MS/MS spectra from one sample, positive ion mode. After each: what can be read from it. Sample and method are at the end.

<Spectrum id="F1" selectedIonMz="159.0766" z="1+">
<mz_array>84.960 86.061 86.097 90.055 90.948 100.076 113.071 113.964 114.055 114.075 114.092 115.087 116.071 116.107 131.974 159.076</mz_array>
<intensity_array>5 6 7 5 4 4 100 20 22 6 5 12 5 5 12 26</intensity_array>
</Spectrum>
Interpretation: Ion C6H11N2O3+, likely [M+H]+ of C6H10N2O3; structure open. Likely class: Carboxylic acids and derivatives. (p = 0.79). Elutes at 0.4 min.
Assigned peaks: 86.061 C4H8NO+ (C2H3NO2 lost); 90.055 C3H8NO2+ (C3H3NO lost); 100.076 C5H10NO+ (CHNO2 lost); 113.071 C5H9N2O+ (CH2O2 lost); 114.055 C5H8NO2+ (CH3NO lost); 115.087 C5H11N2O+ (CO2 lost); 116.071 C5H10NO2+ (HNCO lost); 159.076 C6H11N2O3+ (precursor)

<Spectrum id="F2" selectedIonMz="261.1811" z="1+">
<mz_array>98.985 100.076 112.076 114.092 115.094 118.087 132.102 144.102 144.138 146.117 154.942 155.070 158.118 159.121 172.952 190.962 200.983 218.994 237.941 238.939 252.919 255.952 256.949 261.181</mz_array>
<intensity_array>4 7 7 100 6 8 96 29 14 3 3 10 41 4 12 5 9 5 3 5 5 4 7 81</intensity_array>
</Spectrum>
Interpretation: Best ion formula, uncertain: C12H25N2O4+. (p = 0.82). Elutes at 0.4 min.
Assigned peaks: 100.076 C5H10NO+; 112.076 C6H10NO+; 114.092 C6H12NO+; 118.087 C5H12NO2+; 132.102 C6H14NO2+; 144.102 C7H14NO2+; 144.138 C8H18NO+; 158.118 C8H16NO2+; 261.181 C12H25N2O4+ (precursor)

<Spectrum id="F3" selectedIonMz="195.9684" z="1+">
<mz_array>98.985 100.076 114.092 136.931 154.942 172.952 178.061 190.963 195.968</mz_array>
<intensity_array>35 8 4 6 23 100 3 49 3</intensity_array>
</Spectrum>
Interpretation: Likely inorganic or metal-containing ion. (p = 0.80). Elutes at 0.4 min.

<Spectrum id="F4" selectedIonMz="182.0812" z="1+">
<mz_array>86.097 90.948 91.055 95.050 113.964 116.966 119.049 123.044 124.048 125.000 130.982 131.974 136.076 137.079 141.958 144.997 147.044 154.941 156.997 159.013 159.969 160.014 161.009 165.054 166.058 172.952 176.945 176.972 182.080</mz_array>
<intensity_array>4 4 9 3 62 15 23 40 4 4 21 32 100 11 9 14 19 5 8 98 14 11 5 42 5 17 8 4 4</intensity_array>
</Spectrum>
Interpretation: Tentatively Tyrosine, NC(Cc1ccc(O)cc1)C(=O)O (C9H11NO3, [M+H]+). Some main peaks are unassigned, so the spectrum may be mixed. Elutes at 0.4 min.

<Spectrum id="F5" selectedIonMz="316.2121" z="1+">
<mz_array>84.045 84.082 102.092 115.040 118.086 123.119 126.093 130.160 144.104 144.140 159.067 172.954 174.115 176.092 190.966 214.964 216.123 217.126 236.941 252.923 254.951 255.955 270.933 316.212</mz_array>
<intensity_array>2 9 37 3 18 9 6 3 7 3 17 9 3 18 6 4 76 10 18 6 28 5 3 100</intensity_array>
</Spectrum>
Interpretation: Ion C16H30NO5+, likely [M+H]+ of C16H29NO5; structure open. (p = 0.75). Elutes at 0.4 min.
Assigned peaks: 84.082 C5H10N+; 102.092 C5H12NO+; 118.086 C5H12NO2+; 123.119 C9H15+; 126.093 C7H12NO+; 159.067 C7H11O4+; 174.115 C8H16NO3+; 176.092 C7H14NO4+; 216.123 C10H18NO4+; 316.212 C16H30NO5+ (precursor)
Candidates for C16H29NO5 [M+H]+, with the chance of each: COC(=O)CCC(=O)OCCN1C(C)(C)CC(O)CC1(C)C: 0.38; C=C(CC(=O)OC)OOCCN1C(C)(C)CC(O)CC1(C)C: 0.23; none of these: 0.39

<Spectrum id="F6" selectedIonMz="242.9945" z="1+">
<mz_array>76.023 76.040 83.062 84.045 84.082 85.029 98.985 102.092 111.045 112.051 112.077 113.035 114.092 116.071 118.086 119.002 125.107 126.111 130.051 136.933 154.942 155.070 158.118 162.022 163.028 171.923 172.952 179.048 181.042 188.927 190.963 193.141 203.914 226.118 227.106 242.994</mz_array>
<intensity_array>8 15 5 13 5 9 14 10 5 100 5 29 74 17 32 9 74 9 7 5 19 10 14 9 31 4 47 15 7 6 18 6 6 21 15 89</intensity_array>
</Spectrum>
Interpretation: Neutral losses: HPO3 to 163.028. Low-mass fragments fit 85.029 C4H5O2+, 76.040 C2H6NO2+. Elutes at 0.4 min.

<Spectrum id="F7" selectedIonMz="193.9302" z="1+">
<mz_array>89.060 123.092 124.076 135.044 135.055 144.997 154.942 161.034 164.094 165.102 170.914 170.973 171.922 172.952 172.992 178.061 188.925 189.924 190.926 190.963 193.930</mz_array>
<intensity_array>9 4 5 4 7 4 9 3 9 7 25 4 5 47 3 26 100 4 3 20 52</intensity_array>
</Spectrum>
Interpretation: Reads as iron adduct ion (FeC3H5NO3Cl+). (p = 0.96). Elutes at 0.4 min.

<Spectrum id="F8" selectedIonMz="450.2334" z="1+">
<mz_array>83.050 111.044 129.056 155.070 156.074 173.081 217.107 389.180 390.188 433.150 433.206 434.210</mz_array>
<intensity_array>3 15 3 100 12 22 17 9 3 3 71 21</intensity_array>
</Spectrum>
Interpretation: Likely 1,4,7,14,17,20-hexaoxacyclohexacosane-8,13,21,26-tetrone, O=C1CCCCC(=O)OCCOCCOC(=O)CCCCC(=O)OCCOCCO1 (C20H32O10, [M+NH4]+). Likely class: Carboxylic acids and derivatives. (p = 0.74). Elutes at 0.4 min.
Assigned peaks: 111.044 C6H7O2+; 173.081 C8H13O4+; 217.107 C10H17O5+; 389.180 C18H29O9+ (C2H7NO lost); 433.206 C20H33O10+ (NH3 lost)
Candidates for C20H32O10 [M+NH4]+, with the chance of each: 1,4,7,14,17,20-hexaoxacyclohexacosane-8,13,21,26-tetrone, O=C1CCCCC(=O)OCCOCCOC(=O)CCCCC(=O)OCCOCCO1: 0.74; none of these: 0.26

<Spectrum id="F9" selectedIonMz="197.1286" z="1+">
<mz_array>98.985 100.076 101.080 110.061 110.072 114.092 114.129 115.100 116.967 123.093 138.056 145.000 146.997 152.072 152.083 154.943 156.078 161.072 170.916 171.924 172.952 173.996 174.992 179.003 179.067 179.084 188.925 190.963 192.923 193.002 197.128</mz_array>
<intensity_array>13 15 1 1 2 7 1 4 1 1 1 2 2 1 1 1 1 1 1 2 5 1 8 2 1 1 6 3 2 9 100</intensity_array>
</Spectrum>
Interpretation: Best ion formula, uncertain: C10H17N2O2+. Elutes at 0.4 min.

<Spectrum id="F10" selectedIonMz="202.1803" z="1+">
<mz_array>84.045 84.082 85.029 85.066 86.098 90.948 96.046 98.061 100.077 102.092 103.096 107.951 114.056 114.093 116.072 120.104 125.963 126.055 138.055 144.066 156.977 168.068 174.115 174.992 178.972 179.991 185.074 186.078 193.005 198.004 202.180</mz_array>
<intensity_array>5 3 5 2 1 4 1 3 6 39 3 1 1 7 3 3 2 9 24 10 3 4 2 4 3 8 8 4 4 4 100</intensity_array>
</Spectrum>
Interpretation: Best ion formula, uncertain: C11H24NO2+. Elutes at 0.5 min.

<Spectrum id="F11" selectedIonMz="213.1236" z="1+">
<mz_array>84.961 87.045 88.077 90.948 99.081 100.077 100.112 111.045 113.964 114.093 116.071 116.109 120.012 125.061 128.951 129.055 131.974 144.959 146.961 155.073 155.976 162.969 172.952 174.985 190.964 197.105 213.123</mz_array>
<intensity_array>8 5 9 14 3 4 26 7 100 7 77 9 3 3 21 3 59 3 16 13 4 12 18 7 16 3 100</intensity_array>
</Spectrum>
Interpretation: Ion formula C10H17N2O3+; adduct and structure open. Some main peaks are unassigned, so the spectrum may be mixed. Elutes at 0.5 min.

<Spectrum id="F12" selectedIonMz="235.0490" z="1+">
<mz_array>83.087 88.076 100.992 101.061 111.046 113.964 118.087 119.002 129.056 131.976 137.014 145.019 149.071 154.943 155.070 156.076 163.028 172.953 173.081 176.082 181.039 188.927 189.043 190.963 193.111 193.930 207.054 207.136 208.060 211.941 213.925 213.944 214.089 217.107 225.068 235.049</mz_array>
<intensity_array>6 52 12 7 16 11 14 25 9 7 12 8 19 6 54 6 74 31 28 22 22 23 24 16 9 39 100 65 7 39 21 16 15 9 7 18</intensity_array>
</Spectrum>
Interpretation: Likely metal adduct ion. A better scan would help confirm this. (p = 0.88). Elutes at 0.5 min.

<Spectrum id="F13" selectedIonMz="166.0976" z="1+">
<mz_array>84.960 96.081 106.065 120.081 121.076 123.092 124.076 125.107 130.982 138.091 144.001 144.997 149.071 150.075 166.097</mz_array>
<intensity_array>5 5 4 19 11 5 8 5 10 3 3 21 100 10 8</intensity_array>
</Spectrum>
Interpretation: Ion C8H12N3O+, likely [M+H]+ of C8H11N3O; structure open. (p = 0.84). Elutes at 0.5 min.
Assigned peaks: 96.081 C6H10N+ (C2H2N2O lost); 121.076 C7H9N2+ (CH3NO lost); 123.092 C7H11N2+ (HNCO lost); 124.076 C7H10NO+ (CH2N2 lost); 149.071 C8H9N2O+ (NH3 lost); 166.097 C8H12N3O+ (precursor)
Candidates for C8H11N3O [M+H]+, with the chance of each: (3-amino-4-methylphenyl)urea, Cc1ccc(NC(N)=O)cc1N: 0.25; (5-amino-2-methylphenyl)urea, Cc1ccc(N)cc1NC(N)=O: 0.11; (3-amino-2-methylphenyl)urea, Cc1c(N)cccc1NC(N)=O: 0.03; none of these: 0.61

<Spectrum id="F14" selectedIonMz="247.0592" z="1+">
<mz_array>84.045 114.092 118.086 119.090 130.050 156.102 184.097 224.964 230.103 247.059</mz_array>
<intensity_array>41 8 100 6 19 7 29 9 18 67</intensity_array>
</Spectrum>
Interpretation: Best ion formula, uncertain: C9H12KN4O2+. This ion alone may not settle the call. Elutes at 0.5 min.

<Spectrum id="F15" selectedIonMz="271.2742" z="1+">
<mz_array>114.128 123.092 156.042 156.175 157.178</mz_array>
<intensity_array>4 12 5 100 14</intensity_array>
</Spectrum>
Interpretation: Ion C16H35N2O+, likely [M+H]+ of C16H34N2O; structure open. Likely class: Carboxylic acids and derivatives. (p = 0.86). Elutes at 0.5 min.
Assigned peaks: 156.175 C10H22N+

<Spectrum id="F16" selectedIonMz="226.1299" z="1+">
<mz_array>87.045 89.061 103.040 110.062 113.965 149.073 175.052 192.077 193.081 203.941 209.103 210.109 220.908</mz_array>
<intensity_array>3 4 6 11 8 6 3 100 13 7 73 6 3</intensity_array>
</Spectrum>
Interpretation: Best ion formula, uncertain: C9H16N5O2+. Some main peaks are unassigned, so the spectrum may be mixed. Elutes at 0.5 min.

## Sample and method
Sample origin: Homo sapiens
Mass spectrometer: Q Exactive
Study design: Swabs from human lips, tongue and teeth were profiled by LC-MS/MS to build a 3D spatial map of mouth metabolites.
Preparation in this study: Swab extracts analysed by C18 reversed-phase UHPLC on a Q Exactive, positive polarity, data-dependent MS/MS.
Method: C18 RP-UHPLC, Q Exactive, positive mode
Material: mouth swab
Study: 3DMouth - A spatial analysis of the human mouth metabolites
Keywords: Human, Swab, Mouth, Teeth
MassIVE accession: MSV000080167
